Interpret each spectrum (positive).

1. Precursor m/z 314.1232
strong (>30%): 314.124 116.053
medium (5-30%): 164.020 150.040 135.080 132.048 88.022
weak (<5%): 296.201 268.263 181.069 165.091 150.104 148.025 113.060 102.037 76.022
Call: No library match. Tentative formulas, best first: C15H24NO2S2+, score 0.53. Top candidate: [M+H]+ of C15H23NO2S2. If C15H24NO2S2+: assigned ions: 165.091 C10H13O2+, 164.020 C5H10NOS2+, 150.040 C5H12NS2+, 135.080 C9H11O+, 132.048 C5H10NOS+, 116.053 C5H10NS+, 113.060 C6H9O2+, 88.022 C3H6NS+. Observed at 244 s.

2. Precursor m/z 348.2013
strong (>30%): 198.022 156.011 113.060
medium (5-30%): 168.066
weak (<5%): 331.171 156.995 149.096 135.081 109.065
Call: Likely formula C16H26O7 ([M+NH4]+, ion C16H30NO7+). Much of the strong signal is not assigned to this ion. Observed at 238 s.

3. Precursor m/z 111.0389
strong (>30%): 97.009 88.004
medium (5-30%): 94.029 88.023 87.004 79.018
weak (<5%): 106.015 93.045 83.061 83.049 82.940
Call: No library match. Formula: undetermined. Observed at 244 s.

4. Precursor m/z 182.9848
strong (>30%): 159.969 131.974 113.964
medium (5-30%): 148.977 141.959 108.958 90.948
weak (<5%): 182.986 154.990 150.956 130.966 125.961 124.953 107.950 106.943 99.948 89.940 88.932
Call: Probably not a sample metabolite as such: iron adduct ion, FeC5H7N2O2+. (p = 0.91). Observed at 255 s.

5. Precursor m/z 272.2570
strong (>30%): 212.237 [C14H30N+ loss of C2H4O2]
medium (5-30%): 272.258 [C16H34NO2+ (precursor)]
weak (<5%): 254.248 226.253 [C15H32N+ loss of CH2O2] 210.922 195.138 192.910 171.102 139.076 123.116 97.101 84.960 83.086
Call: Likely formula C16H33NO2 ([M+H]+, ion C16H34NO2+). (p = 0.89). Observed at 267 s.
Chance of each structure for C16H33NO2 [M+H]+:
N-(3-hydroxytetradecan-2-yl)acetamide, CCCCCCCCCCCC(O)C(C)NC(C)=O 18%
CCCCCCCCCCCC(OC(C)=O)C(C)N (in silico) 6%
CC(=O)NCCCCCCCCCCCC(C)(C)O (in silico) 3%
something else 73%

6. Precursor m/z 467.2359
strong (>30%): 467.234 [C21H36N2NaO8+ (precursor)]
medium (5-30%): 407.215 [C19H32N2NaO6+ loss of C2H4O2] 381.199 [C17H30N2NaO6+ loss of C4H6O2] 321.178 [C15H26N2NaO4+] 262.922 251.173 [C12H24N2NaO2+] 113.060 [C6H9O2+]
weak (<5%): 423.246 [C20H36N2NaO6+ loss of CO2] 379.220 [C18H32N2NaO5+ loss of C3H4O3] 339.189 [C15H28N2NaO5+] 337.210 [C16H30N2NaO4+] 319.200 [C16H28N2NaO3+] 293.182 277.150 212.164 194.935 155.106 87.044 [C4H7O2+]
Call: Likely formula C21H36N2O8 ([M+Na]+, ion C21H36N2NaO8+). Likely class: Carboxylic acids and derivatives. (p = 0.84). Observed at 261 s.

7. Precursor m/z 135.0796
strong (>30%): 107.085 [C8H11+ loss of CO]
medium (5-30%): 135.080 [C9H11O+ (precursor)] 105.070 [C8H9+ loss of CH2O] 91.054 [C7H7+ loss of C2H4O]
weak (<5%): 109.065 [C7H9O+ loss of C2H2] 79.054
Call: Likely formula C9H10O ([M+H]+, ion C9H11O+). Likely class: Benzene and substituted derivatives. (p = 0.88). Observed at 267 s.
Chance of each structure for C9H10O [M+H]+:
3,4-Dimethylbenzaldehyde, Cc1ccc(C=O)cc1C 15%
2,4-Dimethylbenzaldehyde, Cc1ccc(C=O)c(C)c1 7%
3,5-Dimethylbenzaldehyde, Cc1cc(C)cc(C=O)c1 4%
something else 74%

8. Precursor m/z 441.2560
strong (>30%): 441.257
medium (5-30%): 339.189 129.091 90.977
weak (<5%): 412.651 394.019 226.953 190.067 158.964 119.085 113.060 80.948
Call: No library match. Formula: undetermined. Fragments with one fitting formula: 129.091 C7H13O2+, 113.060 C6H9O2+. Observed at 244 s.

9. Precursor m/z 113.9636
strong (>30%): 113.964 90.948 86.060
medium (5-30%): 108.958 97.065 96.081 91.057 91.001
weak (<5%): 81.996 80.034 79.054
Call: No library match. Formula: undetermined. Observed at 262 s.

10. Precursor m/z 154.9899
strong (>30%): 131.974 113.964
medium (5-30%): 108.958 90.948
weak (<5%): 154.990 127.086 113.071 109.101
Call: Reads as inorganic or metal-containing ion. (p = 0.80). Observed at 261 s.

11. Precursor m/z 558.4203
strong (>30%): 175.133 [C9H19O3+] 117.091 [C6H13O2+]
medium (5-30%): 233.175 [C12H25O4+] 115.075 [C6H11O2+] 99.080 [C6H11O+]
weak (<5%): 541.394 [C27H57O10+ loss of NH3] 448.351 447.345 309.227 291.216 [C15H31O5+] 251.186 173.117 159.137 157.122 135.101 101.096 [C6H13O+] 97.065 81.070
Call: [M+NH4]+ of C27H56O10; best candidate, uncertain: PPG (9), CC(O)COC(C)COC(C)COC(C)COC(C)COC(C)COC(C)COC(C)COC(C)CO. Likely class: Organooxygen compounds. (p = 0.67). Observed at 241 s.
Chance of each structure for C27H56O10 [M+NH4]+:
PPG (9), CC(O)COC(C)COC(C)COC(C)COC(C)COC(C)COC(C)COC(C)COC(C)CO 67%
something else 33%

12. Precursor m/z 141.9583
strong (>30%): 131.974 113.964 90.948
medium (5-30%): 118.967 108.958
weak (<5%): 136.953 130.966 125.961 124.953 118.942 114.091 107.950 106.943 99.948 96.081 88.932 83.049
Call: Reads as inorganic or metal-containing ion. (p = 0.80). Observed at 244 s.

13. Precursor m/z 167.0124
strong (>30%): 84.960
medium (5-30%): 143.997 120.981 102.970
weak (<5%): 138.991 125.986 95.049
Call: Reads as inorganic or metal-containing ion. (p = 0.80). Observed at 269 s.

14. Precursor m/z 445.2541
strong (>30%): 113.060 [C6H9O2+] 87.044 [C4H7O2+]
medium (5-30%): 155.107 [C9H15O2+]
weak (<5%): 359.214 305.153 297.320 285.764 255.170 [C13H23N2O3+] 202.108 148.056 123.117 114.062 102.091 81.070
Call: Likely formula C21H36N2O8 ([M+H]+, ion C21H37N2O8+). Likely class: Carboxylic acids and derivatives. This ion alone may not settle the call. (p = 0.78). Observed at 261 s.

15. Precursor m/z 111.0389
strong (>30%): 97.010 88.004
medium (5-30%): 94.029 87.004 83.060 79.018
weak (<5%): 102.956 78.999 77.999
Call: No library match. Formula: undetermined. Observed at 264 s.

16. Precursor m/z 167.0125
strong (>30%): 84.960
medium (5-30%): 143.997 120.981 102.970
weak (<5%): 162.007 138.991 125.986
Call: Reads as inorganic or metal-containing ion. (p = 0.80). Observed at 245 s.

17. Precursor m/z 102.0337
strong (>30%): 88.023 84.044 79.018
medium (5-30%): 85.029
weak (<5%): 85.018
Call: Best ion formula, uncertain: C7H4N+. This ion alone may not settle the call. Much of the strong signal is not assigned to this ion. Observed at 237 s.

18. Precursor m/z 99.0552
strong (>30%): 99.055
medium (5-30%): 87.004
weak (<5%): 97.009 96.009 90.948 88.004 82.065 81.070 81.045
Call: Likely formula C4H6N2O ([M+H]+, ion C4H7N2O+). Observed at 251 s.

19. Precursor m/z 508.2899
strong (>30%): 265.143 [C15H21O4+] 223.133 [C13H19O3+] 179.107 [C11H15O2+] 135.080 [C9H11O+] 113.060 [C6H9O2+]
medium (5-30%): 473.251 309.169 [C17H25O5+] 291.159 [C17H23O4+] 267.159 [C15H23O4+] 247.132 [C15H19O3+] 229.122 [C15H17O2+] 161.096 [C11H13O+] 133.086 131.070 [C6H11O3+] 89.060
weak (<5%): 189.091 107.049 [C7H7O+] 87.044 [C4H7O2+]
Call: Likely formula C27H38O8 ([M+NH4]+, ion C27H42NO8+). (p = 0.90). Observed at 253 s.

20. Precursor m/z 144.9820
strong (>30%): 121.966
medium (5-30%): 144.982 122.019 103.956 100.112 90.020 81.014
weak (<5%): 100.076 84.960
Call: Reads as inorganic or metal-containing ion. This scan alone may not settle the call. (p = 0.78). Observed at 257 s.

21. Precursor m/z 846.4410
strong (>30%): 119.085 [C9H11+]
medium (5-30%): 415.211 [C24H31O6+] 281.138 [C15H21O5+] 135.080 [C9H11O+]
weak (<5%): 295.118 147.065 133.065 129.054 107.085 [C8H11+] 91.054
Call: [2M+NH4]+ of C24H30O6; a weak lead is Dimethyldibenzylidene sorbitol, Cc1ccc(C2OC3COC(c4ccc(C)c(C)c4)OC3C(C(O)CO)O2)cc1C or something close to it. This ion alone may not settle the call. (p = 0.51). Observed at 269 s.

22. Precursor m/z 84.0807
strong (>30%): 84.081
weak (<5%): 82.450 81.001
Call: Ion formula C5H10N+; adduct and structure open. This scan alone may not settle the call. Observed at 266 s.

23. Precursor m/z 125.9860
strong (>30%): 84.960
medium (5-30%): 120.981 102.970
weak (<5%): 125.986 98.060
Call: Probably not a sample metabolite as such: calcium adduct ion, CaC3H4NO2+. (p = 0.65). Observed at 273 s.

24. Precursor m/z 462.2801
strong (>30%): 113.060 [C6H9O2+] 87.044 [C4H7O2+]
medium (5-30%): 135.080 [C9H11O+]
weak (<5%): 334.982 235.017 205.193 191.779 135.090 133.065 [C9H9O+] 119.085 85.993
Call: Likely formula C21H36N2O8 ([M+NH4]+, ion C21H40N3O8+). Likely class: Carboxylic acids and derivatives. This ion alone may not settle the call. (p = 0.78). Observed at 262 s.

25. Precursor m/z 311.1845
strong (>30%): 237.112 [C13H17O4+ loss of C4H10O] 209.117 [C12H17O3+]
medium (5-30%): 293.174 [C17H25O4+ loss of H2O] 255.123 [C13H19O5+ loss of C4H8] 206.126 164.079 163.075 [C10H11O2+] 153.054 [C8H9O3+]
weak (<5%): 275.201 209.137 191.107 190.917 181.065 181.050 149.096 111.044 109.101 93.070
Call: Likely formula C17H26O5 ([M+H]+, ion C17H27O5+). (p = 0.81). Observed at 252 s.

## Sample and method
Species: Homo sapiens
Mass spectrometer: Q Exactive
Preparation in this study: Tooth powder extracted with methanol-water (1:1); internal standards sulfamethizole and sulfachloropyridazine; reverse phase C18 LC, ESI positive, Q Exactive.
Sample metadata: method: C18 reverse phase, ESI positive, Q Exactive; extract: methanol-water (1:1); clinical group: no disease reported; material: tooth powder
Project: phase2 1000 teeth
Repository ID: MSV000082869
